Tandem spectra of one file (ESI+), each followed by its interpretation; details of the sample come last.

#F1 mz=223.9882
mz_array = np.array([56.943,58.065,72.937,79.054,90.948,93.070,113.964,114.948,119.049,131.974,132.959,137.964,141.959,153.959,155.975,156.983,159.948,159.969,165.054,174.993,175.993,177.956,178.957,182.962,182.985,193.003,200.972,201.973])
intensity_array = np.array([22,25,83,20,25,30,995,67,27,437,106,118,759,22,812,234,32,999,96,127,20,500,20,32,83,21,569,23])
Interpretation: Reads as inorganic or metal-containing ion. It comes off at 378 s.

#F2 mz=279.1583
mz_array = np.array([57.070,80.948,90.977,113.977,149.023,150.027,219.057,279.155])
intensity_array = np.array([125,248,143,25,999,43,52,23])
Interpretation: Assigned ions: 149.023 C8H5O3+, 57.070 C4H9+. Likely formula C16H22O4 ([M+H]+, ion C16H23O4+). Likely class: Benzene and substituted derivatives. It comes off at 438 s.
Ranked candidates for C16H22O4 [M+H]+: Dibutyl phthalate, CCCCOC(=O)c1ccccc1C(=O)OCCCC: 0.30; Diisobutyl phthalate, CC(C)COC(=O)c1ccccc1C(=O)OCC(C)C: 0.06; something else: 0.64

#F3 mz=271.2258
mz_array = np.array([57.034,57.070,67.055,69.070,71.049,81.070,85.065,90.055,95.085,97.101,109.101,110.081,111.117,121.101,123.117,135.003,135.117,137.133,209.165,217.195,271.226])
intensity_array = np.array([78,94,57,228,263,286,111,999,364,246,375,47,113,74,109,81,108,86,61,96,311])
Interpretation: Likely formula C16H30O3 ([M+H]+, ion C16H31O3+). This scan alone may not settle the call. It comes off at 377 s.

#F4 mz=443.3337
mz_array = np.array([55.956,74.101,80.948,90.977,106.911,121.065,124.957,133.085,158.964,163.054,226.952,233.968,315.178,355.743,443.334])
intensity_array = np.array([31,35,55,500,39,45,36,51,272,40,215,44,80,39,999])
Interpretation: Ion formula C23H48NaO6+; adduct and structure open. This ion alone may not settle the call. It comes off at 430 s.

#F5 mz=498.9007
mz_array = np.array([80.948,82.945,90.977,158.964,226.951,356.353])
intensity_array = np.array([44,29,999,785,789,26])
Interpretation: Reads as salt cluster ion (C7H3O10F6Na6+). It comes off at 409 s.

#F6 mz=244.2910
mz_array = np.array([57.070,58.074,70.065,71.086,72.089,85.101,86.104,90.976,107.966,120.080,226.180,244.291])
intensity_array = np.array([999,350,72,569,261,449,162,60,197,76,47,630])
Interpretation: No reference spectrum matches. No formula scored well. It comes off at 378 s.

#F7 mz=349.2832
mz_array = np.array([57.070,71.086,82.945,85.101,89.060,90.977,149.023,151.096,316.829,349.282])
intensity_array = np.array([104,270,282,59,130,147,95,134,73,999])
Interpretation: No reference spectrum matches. No formula scored well. It comes off at 424 s.

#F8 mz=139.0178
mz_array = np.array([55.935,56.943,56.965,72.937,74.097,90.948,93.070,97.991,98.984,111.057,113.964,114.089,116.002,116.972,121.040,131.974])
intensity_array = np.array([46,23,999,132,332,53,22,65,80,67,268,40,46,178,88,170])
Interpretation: Reads as inorganic or metal-containing ion. This scan alone may not settle the call. It comes off at 418 s.

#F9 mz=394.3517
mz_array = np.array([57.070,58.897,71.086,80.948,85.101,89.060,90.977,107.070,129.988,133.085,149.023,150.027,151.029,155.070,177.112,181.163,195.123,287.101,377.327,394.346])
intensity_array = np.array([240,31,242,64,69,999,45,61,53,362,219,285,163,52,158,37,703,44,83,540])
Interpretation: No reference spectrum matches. No formula scored well. It comes off at 438 s.

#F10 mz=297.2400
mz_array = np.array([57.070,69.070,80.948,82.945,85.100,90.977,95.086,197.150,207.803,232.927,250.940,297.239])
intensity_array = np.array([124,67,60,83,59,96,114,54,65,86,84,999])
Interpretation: Tentative composition C16H34NaO3+. This ion alone may not settle the call. It comes off at 416 s.

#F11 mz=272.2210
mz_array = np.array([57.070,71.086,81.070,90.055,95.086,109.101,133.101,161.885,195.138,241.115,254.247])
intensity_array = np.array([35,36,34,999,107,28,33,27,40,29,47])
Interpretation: Tentatively the lipid FA 12:0 amide of alanine (C15H29NO3, [M+H]+). It comes off at 375 s.

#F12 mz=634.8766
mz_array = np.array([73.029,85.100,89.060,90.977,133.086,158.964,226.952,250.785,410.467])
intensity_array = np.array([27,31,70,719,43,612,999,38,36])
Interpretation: Reads as inorganic or metal-containing ion. It comes off at 424 s.

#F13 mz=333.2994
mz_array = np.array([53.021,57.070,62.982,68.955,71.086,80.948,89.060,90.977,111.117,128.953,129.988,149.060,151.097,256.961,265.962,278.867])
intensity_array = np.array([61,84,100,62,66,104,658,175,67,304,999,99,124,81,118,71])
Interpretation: Ion formula C19H41O4+; adduct and structure open. This ion alone may not settle the call. It comes off at 447 s.

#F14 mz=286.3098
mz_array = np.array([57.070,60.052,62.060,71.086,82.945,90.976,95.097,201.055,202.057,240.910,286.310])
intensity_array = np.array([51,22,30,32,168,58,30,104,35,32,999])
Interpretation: Tentative composition C18H40NO+. This scan alone may not settle the call. It comes off at 374 s.

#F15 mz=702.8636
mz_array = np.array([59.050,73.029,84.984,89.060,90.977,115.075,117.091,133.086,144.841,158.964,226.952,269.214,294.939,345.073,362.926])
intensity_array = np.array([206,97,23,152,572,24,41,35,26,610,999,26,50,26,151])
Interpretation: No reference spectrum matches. No formula scored well. It comes off at 448 s.

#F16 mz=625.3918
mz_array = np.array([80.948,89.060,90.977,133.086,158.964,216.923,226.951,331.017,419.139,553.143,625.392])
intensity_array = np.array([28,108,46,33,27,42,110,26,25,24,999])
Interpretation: Ion formula C32H58NaO10+; adduct and structure open. This ion alone may not settle the call. It comes off at 382 s.

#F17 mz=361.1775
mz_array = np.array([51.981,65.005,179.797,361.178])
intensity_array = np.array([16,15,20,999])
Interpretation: Tentative composition C22H26NaO3+. This ion alone may not settle the call. It comes off at 412 s.

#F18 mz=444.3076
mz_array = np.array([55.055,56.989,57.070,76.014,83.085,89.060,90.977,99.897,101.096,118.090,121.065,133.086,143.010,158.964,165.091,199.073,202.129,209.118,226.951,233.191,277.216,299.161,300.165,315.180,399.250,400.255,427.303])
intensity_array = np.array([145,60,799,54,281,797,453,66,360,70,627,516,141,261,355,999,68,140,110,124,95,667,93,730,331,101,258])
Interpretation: Tentative composition C20H47NO7P+. This scan alone may not settle the call. It comes off at 389 s.

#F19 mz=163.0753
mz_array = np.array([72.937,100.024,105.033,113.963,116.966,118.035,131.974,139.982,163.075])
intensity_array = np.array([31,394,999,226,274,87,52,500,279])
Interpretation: Ion formula C10H11O2+; adduct and structure open. Much of the strong signal is not assigned to this ion. It comes off at 388 s.

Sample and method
Instrument: Q Exactive
Run details: method: C18 RP UHPLC positive, Q Exactive; run type: blank
Title: Neurogerm Core buffer-stored samples.
Repository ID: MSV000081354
